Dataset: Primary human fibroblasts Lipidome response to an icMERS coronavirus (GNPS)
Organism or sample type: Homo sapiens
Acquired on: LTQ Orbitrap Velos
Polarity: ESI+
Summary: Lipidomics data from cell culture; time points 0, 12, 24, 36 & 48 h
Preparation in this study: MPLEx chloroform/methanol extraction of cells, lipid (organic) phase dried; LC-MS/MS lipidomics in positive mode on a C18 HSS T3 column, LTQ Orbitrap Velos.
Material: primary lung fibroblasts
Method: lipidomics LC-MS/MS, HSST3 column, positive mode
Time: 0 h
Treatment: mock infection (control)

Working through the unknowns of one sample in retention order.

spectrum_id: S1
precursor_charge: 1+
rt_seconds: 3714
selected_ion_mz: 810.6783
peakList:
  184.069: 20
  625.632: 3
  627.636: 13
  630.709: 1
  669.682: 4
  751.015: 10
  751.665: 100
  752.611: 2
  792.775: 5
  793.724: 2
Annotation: Tentatively the lipid HexCer 42:2;O2 (C48H91NO8, [M+H]+). This scan alone may not settle the call. Estimated probability 0.61.

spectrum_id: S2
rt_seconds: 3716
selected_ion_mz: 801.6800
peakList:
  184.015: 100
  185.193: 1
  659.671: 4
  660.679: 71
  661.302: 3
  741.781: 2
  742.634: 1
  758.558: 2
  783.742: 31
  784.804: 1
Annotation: Fragment formulas: 659.671 C45H87O2+, 184.015 C7H7NO3P+. Likely the lipid PE-Cer 44:1;O2 (C46H93N2O6P, [M+H]+). Estimated probability 0.86.

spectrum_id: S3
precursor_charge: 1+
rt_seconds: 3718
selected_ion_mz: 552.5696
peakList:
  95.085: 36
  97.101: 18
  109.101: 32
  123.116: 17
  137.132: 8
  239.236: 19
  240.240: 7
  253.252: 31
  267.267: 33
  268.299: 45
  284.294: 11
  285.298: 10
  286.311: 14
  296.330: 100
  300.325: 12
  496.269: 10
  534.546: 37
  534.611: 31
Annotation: Peaks explained: 296.330 C20H42N+, 268.299 C18H38N+, 267.267 C18H35O+, 95.085 C7H11+. Likely formula C36H73NO2 ([M+H]+, ion C36H74NO2+). Estimated probability 0.74.
Chance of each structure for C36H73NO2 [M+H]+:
- N-(1-hydroxyoctadecan-2-yl)octadecanamide, CCCCCCCCCCCCCCCCCC(=O)NC(CO)CCCCCCCCCCCCCCCC (6%)
- N-hydroxy-N-octadecyloctadecanamide, CCCCCCCCCCCCCCCCCCN(O)C(=O)CCCCCCCCCCCCCCCCC (5%)
- not listed (89%)

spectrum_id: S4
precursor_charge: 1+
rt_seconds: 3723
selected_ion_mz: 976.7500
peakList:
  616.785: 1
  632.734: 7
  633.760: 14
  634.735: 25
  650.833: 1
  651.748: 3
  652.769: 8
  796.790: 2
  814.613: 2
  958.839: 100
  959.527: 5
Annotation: Composition C54H104NO13+; not identified further. What was isolated is the M+2 isotope of that ion.

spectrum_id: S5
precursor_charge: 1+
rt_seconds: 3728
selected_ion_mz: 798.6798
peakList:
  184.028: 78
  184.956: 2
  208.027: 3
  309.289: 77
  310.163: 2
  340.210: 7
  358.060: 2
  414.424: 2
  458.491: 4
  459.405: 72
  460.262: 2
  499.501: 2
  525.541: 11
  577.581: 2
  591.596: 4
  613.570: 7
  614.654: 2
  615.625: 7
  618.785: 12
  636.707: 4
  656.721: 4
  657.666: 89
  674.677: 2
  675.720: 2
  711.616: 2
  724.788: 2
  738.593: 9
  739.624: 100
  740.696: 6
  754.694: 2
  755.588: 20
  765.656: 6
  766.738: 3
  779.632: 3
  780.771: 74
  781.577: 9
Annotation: Composition C47H92NO8+; not identified further. This scan alone may not settle the call. Some main peaks are unassigned, so the spectrum may be mixed.

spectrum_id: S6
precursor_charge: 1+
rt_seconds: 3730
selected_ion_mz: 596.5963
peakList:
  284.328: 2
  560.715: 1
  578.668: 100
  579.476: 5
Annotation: Composition C38H78NO3+; not identified further. This scan alone may not settle the call. Some main peaks are unassigned, so the spectrum may be mixed.

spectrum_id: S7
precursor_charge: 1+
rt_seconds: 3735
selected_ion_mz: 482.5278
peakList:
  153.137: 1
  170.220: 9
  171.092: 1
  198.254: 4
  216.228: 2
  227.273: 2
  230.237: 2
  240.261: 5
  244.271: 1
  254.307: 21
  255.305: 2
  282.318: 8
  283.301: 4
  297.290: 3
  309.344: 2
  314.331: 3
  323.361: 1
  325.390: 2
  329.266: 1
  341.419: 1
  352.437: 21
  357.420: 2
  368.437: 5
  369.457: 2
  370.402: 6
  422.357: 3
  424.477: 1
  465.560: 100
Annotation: Tentative composition C32H68NO+. This scan alone may not settle the call. Some main peaks are unassigned, so the spectrum may be mixed.

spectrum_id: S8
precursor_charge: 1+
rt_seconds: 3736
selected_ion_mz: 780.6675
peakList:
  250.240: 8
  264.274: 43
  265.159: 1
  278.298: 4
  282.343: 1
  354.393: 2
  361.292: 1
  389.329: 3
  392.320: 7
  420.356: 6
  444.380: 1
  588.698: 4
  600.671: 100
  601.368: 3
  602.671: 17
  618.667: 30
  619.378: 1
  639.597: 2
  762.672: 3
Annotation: Tentative composition C47H90NO7+.

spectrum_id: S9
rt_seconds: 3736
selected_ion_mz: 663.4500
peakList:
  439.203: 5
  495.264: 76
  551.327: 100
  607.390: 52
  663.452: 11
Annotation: Neutral losses: C4H8 to 607.390. Main product ions: 551.327 C34H48O4P+, 495.264 C30H40O4P+. [M+H]+ of C42H63O4P; probably Tris(2,4-di-tert-butylphenyl)phosphate, CC(C)(C)c1ccc(OP(=O)(Oc2ccc(C(C)(C)C)cc2C(C)(C)C)Oc2ccc(C(C)(C)C)cc2C(C)(C)C)c(C(C)(C)C)c1 or a near isomer. Estimated probability 0.75.
Chance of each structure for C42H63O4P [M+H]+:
- Tris(2,4-di-tert-butylphenyl)phosphate, CC(C)(C)c1ccc(OP(=O)(Oc2ccc(C(C)(C)C)cc2C(C)(C)C)Oc2ccc(C(C)(C)C)cc2C(C)(C)C)c(C(C)(C)C)c1 (40%)
- tris(3,5-ditert-butylphenyl) phosphate, CC(C)(C)c1cc(OP(=O)(Oc2cc(C(C)(C)C)cc(C(C)(C)C)c2)Oc2cc(C(C)(C)C)cc(C(C)(C)C)c2)cc(C(C)(C)C)c1 (4%)
- not listed (56%)

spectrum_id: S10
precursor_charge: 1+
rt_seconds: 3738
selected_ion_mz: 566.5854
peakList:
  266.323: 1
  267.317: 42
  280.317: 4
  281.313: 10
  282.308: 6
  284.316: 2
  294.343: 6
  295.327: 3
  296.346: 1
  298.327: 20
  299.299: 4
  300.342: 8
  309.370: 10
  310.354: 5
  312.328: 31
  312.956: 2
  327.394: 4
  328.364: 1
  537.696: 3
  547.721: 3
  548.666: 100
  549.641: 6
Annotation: Composition C37H76NO2+; not identified further. This scan alone may not settle the call. Some main peaks are unassigned, so the spectrum may be mixed.

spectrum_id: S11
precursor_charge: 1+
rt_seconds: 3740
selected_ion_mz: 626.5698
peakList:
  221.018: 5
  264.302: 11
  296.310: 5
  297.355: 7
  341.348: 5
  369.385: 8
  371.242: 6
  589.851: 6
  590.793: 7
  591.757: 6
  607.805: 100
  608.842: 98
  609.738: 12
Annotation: Reads as inorganic or metal-containing ion. Estimated probability 0.65.

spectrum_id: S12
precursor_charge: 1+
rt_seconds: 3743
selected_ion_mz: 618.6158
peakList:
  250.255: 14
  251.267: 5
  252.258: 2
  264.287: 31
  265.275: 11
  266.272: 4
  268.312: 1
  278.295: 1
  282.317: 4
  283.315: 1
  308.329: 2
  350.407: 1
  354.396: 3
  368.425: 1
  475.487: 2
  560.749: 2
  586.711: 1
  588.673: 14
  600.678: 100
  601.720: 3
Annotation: Composition C41H80NO2+; not identified further. This scan alone may not settle the call. Some main peaks are unassigned, so the spectrum may be mixed.

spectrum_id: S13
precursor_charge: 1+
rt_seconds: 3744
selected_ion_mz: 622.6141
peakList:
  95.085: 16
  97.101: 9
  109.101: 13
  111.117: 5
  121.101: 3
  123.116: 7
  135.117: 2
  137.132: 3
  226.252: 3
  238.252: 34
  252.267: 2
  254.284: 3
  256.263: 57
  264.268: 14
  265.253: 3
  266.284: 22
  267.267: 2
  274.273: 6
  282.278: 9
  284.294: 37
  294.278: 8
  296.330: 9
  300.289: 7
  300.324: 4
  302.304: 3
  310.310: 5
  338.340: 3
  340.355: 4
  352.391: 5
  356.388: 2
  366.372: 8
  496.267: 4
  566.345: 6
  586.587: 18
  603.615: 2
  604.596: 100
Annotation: Peaks explained: 586.587 C40H76NO+, 284.294 C18H38NO+, 266.284 C18H36N+, 256.263 C16H34NO+, 238.252 C16H32N+, 95.085 C7H11+. Composition C40H80NO3+; not identified further. Estimated probability 1.00.

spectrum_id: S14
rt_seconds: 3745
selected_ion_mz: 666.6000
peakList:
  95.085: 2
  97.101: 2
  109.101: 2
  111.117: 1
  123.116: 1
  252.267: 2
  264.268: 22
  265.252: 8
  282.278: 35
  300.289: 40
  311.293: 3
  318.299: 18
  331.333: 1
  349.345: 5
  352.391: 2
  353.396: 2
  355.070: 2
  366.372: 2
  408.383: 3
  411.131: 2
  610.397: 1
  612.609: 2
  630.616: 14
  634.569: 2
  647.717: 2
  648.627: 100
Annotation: Tentative composition C41H80NO5+.

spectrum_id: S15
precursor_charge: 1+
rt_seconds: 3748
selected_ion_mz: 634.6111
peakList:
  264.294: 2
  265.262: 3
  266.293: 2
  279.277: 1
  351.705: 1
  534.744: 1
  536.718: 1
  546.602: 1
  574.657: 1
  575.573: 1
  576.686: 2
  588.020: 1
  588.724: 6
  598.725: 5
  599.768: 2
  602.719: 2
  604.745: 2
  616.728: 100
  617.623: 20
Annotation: Reads as inorganic or metal-containing ion. Estimated probability 0.65.
